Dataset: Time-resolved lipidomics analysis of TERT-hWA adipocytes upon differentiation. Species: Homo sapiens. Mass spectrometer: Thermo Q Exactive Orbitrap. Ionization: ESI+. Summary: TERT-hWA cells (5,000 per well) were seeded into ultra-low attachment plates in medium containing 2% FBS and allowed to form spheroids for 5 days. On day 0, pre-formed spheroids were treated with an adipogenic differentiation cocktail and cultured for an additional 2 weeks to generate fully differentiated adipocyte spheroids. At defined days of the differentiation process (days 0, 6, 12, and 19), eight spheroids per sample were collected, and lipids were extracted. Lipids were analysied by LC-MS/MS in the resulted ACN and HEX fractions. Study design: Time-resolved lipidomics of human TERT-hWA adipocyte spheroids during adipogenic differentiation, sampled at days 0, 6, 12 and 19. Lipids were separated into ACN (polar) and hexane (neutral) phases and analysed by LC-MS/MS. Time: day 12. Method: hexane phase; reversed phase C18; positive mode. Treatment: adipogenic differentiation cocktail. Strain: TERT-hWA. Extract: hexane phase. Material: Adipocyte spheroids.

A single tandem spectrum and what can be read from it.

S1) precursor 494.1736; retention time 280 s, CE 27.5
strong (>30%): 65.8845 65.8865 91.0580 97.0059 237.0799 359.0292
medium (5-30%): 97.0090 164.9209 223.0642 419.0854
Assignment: Likely siloxane background ion. A better scan would help confirm this. Confidence 0.93.
